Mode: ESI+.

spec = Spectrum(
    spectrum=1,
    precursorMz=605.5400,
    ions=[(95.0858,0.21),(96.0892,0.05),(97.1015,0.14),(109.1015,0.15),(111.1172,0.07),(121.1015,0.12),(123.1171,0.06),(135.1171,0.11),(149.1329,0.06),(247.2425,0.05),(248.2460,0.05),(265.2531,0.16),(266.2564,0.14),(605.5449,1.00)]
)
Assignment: Fragments with one fitting formula: 149.1329 C11H17+, 135.1171 C10H15+, 123.1171 C9H15+, 121.1015 C9H13+, 111.1172 C8H15+, 109.1015 C8H13+, 97.1015 C7H13+, 95.0858 C7H11+. Ranked ion formulas (unconfirmed): C41H69N2O+ (score 0.38, explains 63%). It comes off at 71.1 min.

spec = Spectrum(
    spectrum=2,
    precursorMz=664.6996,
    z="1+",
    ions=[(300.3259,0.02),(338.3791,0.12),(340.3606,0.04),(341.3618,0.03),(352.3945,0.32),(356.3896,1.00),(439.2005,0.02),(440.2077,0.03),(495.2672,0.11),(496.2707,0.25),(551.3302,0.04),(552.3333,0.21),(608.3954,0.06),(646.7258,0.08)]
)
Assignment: Ranked ion formulas (unconfirmed): C44H90NO2+ (score 0.29, explains 45%). It comes off at 71.0 min.

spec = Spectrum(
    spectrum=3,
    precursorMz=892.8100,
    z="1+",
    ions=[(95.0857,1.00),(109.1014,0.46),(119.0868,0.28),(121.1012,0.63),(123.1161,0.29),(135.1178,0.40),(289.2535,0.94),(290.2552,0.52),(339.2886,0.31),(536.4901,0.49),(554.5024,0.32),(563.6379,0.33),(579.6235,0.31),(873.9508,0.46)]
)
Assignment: Fragments with one fitting formula: 121.1012 C9H13+, 109.1014 C8H13+, 95.0857 C7H11+. It comes off at 71.0 min.

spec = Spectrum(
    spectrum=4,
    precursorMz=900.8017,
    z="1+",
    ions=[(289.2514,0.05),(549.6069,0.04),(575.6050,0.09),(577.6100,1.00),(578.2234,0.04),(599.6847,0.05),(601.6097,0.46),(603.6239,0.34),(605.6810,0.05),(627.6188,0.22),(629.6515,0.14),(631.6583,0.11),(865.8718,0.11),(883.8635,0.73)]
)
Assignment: Best ion formula, uncertain: C57H106NO6+. It comes off at 71.0 min.

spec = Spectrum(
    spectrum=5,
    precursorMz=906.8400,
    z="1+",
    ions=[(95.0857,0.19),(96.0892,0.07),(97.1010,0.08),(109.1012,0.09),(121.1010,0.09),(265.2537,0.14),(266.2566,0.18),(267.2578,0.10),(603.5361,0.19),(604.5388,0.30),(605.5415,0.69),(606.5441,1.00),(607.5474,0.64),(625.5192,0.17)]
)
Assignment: Fragments with one fitting formula: 121.1010 C9H13+, 109.1012 C8H13+, 97.1010 C7H13+, 95.0857 C7H11+. It comes off at 71.1 min.

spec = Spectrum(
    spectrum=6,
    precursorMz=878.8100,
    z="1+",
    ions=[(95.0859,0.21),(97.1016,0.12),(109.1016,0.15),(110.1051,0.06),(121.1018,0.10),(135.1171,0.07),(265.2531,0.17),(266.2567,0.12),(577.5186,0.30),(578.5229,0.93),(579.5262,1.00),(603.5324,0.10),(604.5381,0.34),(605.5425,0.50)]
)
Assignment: Best ion formula, uncertain: C55H106NO6+. The selected precursor is its M+2 isotope peak. It comes off at 71.2 min.

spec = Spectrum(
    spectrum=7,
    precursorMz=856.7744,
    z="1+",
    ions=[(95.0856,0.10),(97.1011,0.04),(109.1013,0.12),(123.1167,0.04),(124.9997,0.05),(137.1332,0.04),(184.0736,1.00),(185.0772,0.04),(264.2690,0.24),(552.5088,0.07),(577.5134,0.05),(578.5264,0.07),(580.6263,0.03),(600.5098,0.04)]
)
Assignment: Fragments with one fitting formula: 109.1013 C8H13+, 95.0856 C7H11+. It comes off at 71.0 min.

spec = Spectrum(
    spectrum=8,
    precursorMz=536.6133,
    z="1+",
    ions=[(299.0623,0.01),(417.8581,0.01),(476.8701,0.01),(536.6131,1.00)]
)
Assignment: Best ion formula, uncertain: C37H78N+. This scan alone may not settle the call. It comes off at 71.2 min.

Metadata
Organism or sample type: Homo sapiens
Mass spectrometer: LTQ Orbitrap Velos
Treatment: mock infection
Method: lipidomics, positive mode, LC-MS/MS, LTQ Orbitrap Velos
Time: 36 h
Material: primary human airway epithelial cells
Extract: MPLEx chloroform/methanol, lipid phase
Study: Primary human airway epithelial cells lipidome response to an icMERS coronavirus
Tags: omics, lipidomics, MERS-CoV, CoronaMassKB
